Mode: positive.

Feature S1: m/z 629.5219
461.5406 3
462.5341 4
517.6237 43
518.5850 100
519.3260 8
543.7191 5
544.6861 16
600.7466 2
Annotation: Likely inorganic or metal-containing ion. This scan alone may not settle the call. Estimated probability 0.78. Eluted at 36.7 min.

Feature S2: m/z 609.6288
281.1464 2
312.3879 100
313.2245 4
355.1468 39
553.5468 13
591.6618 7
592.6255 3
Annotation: Likely siloxane background ion. This scan alone may not settle the call. Estimated probability 0.93. Eluted at 36.7 min.

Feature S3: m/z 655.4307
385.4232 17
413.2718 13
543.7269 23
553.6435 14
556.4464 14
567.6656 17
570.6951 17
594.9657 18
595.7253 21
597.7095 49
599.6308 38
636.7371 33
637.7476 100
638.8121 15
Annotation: Ion formula probably C38H59N2O7+. This ion alone may not settle the call. Some main peaks are unassigned, so the spectrum may be mixed. Eluted at 36.7 min.

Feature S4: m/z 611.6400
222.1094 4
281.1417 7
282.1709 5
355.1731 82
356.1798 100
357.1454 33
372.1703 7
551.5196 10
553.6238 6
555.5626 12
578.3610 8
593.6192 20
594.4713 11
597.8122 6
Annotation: Likely siloxane background ion. This scan alone may not settle the call. Estimated probability 0.93. Eluted at 36.8 min.

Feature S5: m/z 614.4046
91.0543 100 C7H7+
95.0856 2
105.0335 14 C7H5O+
111.0440 16 C6H7O2+
129.0545 24 C6H9O3+
140.1432 8
171.0804 2
201.0898 2
239.2366 5 C16H31O+
363.2740 2
385.2948 8 C22H41O5+
475.3983 12 C30H53NO3+•
501.3745 4
502.4199 3
Annotation: Ion C36H56NO7+, likely [M+NH4]+ of C36H52O7; structure open. Estimated probability 0.86. Eluted at 36.8 min.
Possible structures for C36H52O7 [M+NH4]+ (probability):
  0.18 CCCCCCCCCCCCCCCC(=O)OCC(O)C1OC(c2ccccc2)OC2COC(c3ccccc3)OC21
  0.10 CC(C)CCCCCCCCCCCCC(=O)OCC(O)C1OC(c2ccccc2)OC2COC(c3ccccc3)OC21
  0.72 other

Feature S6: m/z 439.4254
100.0757 2 C5H10NO+
123.1168 11 C9H15+
138.1276 12 C9H16N+
140.1068 1 C8H14NO+
140.1432 1 C9H18N+
156.1382 17 C9H18NO+
284.2947 18 C18H38NO+ loss of C9H17NO
310.3101 3 C20H40NO+ loss of C7H15NO
327.0778 5
339.3714 1 C22H47N2+ loss of C5H8O2
350.3411 5 C23H44NO+ loss of C4H11NO
383.1404 6
406.4041 7
439.4259 100 C27H55N2O2+ (precursor)
Annotation: Tentatively CCCCCCCCCCCCCCCCCC(=O)NC1CC(C)(C)N(O)C(C)(C)C1 or a related isomer (C27H54N2O2, [M+H]+). Likely class: Fatty Acyls. Estimated probability 0.63. Eluted at 36.8 min.
Possible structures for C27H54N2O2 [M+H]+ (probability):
  0.63 CCCCCCCCCCCCCCCCCC(=O)NC1CC(C)(C)N(O)C(C)(C)C1
  0.37 other

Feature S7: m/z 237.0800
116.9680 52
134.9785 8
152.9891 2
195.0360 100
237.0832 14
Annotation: Likely calcium adduct ion: CaC8H21O3S+. Estimated probability 0.93. Eluted at 36.8 min.

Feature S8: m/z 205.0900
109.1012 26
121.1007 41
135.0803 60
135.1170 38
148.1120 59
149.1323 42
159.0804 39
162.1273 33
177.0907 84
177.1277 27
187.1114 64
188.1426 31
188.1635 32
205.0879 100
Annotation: Fragments with one fitting formula: 109.1012 C8H13+. Eluted at 36.9 min.

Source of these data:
Species: Homo sapiens
Instrument: LTQ Orbitrap Velos
Material: primary human airway epithelial cells
Treatment: icMERS-CoV infection
Time: 0 h
Method: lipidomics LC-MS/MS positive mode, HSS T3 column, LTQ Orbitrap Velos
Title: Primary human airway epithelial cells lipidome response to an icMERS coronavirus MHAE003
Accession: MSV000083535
